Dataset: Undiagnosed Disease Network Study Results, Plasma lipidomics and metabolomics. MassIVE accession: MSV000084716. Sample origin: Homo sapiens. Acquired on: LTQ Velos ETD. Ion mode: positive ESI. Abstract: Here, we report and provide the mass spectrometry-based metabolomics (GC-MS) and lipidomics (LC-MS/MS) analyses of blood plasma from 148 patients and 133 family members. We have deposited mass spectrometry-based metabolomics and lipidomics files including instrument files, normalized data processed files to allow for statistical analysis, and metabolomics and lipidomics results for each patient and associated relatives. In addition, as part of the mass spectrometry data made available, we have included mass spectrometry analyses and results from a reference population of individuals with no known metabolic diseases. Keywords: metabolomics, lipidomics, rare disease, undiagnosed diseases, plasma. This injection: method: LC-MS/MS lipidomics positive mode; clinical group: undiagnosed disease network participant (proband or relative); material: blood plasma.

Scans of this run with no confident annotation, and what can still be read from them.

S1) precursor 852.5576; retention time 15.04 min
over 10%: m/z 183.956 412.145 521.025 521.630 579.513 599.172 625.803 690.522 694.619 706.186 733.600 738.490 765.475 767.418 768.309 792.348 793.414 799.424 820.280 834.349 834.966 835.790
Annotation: Ion formula probably C43H83NO13P+. Another ion of the same compound would help confirm this.

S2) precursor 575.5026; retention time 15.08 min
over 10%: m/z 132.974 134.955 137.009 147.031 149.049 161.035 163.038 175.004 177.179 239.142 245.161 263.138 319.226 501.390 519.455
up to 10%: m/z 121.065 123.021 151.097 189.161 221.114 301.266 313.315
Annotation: Ion formula probably C37H67O4+. Much of the strong signal is not assigned to this ion.

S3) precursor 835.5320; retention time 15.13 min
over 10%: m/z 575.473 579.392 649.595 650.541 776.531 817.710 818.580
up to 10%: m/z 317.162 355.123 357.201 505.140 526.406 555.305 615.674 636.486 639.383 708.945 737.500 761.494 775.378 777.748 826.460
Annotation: C43H80O13P+; most likely C43H79O13P as [M+H]+. No structure assigned. This scan alone may not settle the call.
Peaks:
- 650.541 C40H75O4P+•

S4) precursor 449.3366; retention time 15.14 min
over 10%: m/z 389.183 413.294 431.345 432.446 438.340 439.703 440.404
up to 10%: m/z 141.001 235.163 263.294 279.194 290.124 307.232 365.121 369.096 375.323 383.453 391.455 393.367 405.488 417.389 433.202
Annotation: Ion formula probably C26H45N2O4+. This scan alone may not settle the call. Much of the strong signal is not assigned to this ion.

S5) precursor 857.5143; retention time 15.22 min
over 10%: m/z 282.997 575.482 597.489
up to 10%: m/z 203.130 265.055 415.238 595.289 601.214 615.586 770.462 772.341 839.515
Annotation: C43H79NaO13P+; most likely C43H79O13P as [M+Na]+. No structure assigned. Class: Glycerophospholipids. This scan alone may not settle the call.
Peaks:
- 597.489 C39H65O4+

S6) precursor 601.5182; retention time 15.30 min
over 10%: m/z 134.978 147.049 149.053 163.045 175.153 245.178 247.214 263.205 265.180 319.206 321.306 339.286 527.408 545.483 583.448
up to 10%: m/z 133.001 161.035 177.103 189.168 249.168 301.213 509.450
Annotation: Ion formula probably C39H69O4+. This scan alone may not settle the call. Much of the strong signal is not assigned to this ion.

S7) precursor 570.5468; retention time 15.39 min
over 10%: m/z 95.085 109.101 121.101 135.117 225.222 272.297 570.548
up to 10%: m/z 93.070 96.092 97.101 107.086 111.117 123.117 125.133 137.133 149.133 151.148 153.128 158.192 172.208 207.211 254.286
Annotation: Small ions: 153.128 C10H17O+, 151.148 C11H19+, 149.133 C11H17+, 137.133 C10H17+, 135.117 C10H15+, 125.133 C9H17+, 123.117 C9H15+, 121.101 C9H13+, 111.117 C8H15+, 109.101 C8H13+, 107.086 C8H11+, 97.101 C7H13+, 95.085 C7H11+, 93.070 C7H9+.

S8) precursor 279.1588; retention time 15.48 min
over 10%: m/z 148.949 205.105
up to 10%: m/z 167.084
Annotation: The ion is C16H23O4+. This scan alone may not settle the call. Much of the strong signal is not assigned to this ion.

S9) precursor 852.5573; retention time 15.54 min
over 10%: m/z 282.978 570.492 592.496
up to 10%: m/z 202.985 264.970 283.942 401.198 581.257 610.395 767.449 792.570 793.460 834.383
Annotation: Ion formula probably C43H83NO13P+. Another ion of the same compound would help confirm this.

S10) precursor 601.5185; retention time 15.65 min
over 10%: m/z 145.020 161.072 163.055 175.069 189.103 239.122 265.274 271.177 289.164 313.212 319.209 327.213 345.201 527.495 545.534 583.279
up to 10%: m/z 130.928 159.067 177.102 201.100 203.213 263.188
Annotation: The ion is C39H69O4+. This scan alone may not settle the call. Much of the strong signal is not assigned to this ion.

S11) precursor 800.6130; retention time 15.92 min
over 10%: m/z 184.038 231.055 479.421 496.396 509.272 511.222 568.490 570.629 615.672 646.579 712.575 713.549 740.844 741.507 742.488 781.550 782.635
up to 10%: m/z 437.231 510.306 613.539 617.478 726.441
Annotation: Ion formula probably C45H87NO8P+. This scan alone may not settle the call.

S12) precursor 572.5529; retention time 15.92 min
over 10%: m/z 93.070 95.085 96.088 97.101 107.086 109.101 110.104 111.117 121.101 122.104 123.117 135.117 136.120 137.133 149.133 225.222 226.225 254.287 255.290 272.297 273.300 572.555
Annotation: Small ions: 149.133 C11H17+, 137.133 C10H17+, 135.117 C10H15+, 123.117 C9H15+, 121.101 C9H13+, 111.117 C8H15+, 109.101 C8H13+, 107.086 C8H11+, 97.101 C7H13+, 95.085 C7H11+, 93.070 C7H9+.

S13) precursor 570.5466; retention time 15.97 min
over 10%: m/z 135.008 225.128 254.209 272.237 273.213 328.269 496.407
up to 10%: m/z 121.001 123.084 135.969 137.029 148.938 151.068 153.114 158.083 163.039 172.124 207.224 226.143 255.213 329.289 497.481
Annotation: Ranked ion formulas (unconfirmed): C35H72NO4+ (score 0.31, explains 44%).

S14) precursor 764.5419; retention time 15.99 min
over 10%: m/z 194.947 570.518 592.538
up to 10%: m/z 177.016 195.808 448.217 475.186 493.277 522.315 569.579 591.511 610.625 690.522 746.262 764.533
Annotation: Ion formula probably C40H79NO10P+. This scan alone may not settle the call.

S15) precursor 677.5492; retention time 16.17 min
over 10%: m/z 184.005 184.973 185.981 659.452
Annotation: Ion formula probably C37H76N2O6P+. The selected precursor is its M+2 isotope peak.

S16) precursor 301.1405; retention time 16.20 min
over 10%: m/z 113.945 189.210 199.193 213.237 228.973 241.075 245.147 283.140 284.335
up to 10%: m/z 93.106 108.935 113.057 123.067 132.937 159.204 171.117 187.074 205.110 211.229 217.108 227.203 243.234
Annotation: The ion is C16H22NaO4+. Another ion of the same compound would help confirm this. Much of the strong signal is not assigned to this ion.

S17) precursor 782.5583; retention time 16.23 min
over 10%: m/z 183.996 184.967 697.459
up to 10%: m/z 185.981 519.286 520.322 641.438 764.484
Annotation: Ion formula probably C44H79NO8P+. The selected precursor is its M+2 isotope peak.

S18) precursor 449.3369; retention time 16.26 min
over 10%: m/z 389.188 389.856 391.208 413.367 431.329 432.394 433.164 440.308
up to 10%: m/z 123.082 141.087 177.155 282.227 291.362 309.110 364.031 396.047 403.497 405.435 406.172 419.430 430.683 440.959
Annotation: Ion formula probably C26H45N2O4+. This scan alone may not settle the call. Much of the strong signal is not assigned to this ion.

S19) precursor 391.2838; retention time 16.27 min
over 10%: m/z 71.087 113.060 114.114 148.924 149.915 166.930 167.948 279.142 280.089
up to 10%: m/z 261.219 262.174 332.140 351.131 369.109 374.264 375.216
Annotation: C24H39O4+; most likely C24H38O4 as [M+H]+. No structure assigned. Much of the strong signal is not assigned to this ion.

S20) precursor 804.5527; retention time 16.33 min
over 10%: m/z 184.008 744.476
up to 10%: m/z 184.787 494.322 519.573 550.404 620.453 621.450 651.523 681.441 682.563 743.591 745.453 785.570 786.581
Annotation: Ion formula probably C46H79NO8P+.

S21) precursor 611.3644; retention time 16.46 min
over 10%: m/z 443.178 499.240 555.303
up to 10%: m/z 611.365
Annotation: Ion formula probably C40H52O3P+.
Peaks:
- 443.178 C28H28O3P+ (C12H24 lost)
- 499.240 C32H36O3P+ (C8H16 lost)
- 555.303 C36H44O3P+ (C4H8 lost)
- 611.365 precursor
Chance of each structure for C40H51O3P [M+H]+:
- 0.10 CC(C)(C)c1ccc(OP(Oc2ccc(-c3ccccc3)cc2)Oc2ccc(C(C)(C)C)cc2C(C)(C)C)c(C(C)(C)C)c1 (in silico)
- 0.90 something else

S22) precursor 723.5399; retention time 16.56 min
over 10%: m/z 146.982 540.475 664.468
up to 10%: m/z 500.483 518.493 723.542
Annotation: A weak lead: SM 34:2;O2, C39H77N2O6P, [M+Na]+.
Peaks:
- 146.982 C2H5NaO4P+
- 540.475 C34H63NNaO2+ (C5H14NO4P lost)
- 664.468 C36H68NNaO6P+ (C3H9N lost)
- 723.542 precursor
